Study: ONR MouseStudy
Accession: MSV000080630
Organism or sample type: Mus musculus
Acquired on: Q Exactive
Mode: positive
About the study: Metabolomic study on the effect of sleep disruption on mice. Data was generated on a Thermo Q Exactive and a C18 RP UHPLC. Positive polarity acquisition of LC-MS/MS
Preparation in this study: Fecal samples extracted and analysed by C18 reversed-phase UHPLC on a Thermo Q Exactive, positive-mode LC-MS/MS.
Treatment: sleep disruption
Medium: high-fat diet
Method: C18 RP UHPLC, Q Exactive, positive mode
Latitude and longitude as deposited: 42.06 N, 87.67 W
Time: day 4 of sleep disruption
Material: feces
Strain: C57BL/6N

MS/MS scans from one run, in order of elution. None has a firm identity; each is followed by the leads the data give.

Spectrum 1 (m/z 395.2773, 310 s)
57.070 9 C4H9+
59.050 9 C3H7O+
69.070 21 C5H9+
81.070 67 C6H9+
83.086 10 C6H11+
89.060 13
93.070 15 C7H9+
95.086 55 C7H11+
107.086 29 C8H11+
109.101 38 C8H13+
115.037 30 C3H8NaO3+
121.101 28 C9H13+
122.027 39
123.117 25 C9H15+
135.117 21 C10H15+
149.133 29 C11H17+
163.148 12 C12H19+
395.276 100 precursor
Annotation?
C21H40NaO5+; most likely C21H40O5 as [M+Na]+. No structure assigned. A better scan would help confirm this. (p = 0.71)

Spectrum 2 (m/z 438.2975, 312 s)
69.070 12 C5H9+
81.070 14 C6H9+
84.081 10 C5H10N+
95.086 17 C7H11+
107.085 13 C8H11+
109.101 15 C8H13+
119.086 11 C9H11+
121.101 10 C9H13+
135.117 10 C10H15+
147.117 8 C11H15+
155.011 10 C3H8O5P+
266.284 100 C18H36N+
267.288 19
284.295 46 C18H38NO+
285.299 8
371.163 8
420.287 18 C21H43NO5P+ (H2O lost)
438.298 26 precursor
Identity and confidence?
Probably LPE O-16:1, C21H44NO6P, as [M+H]+. (p = 0.89)

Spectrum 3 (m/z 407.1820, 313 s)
67.055 5 C5H7+
81.070 17 C6H9+
85.065 5 C5H9O+
91.055 5 C7H7+
95.086 18 C7H11+
97.102 5 C7H13+
109.101 8 C8H13+
123.117 6 C9H15+
133.065 27 C9H9O+
133.101 9 C10H13+
147.116 6 C11H15+
149.096 6 C10H13O+
149.133 6 C11H17+
165.091 22 C10H13O2+
310.262 6
371.298 7
384.863 5
407.183 100 precursor
Identity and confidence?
Tentative composition C20H32KO6+. (p = 0.52)
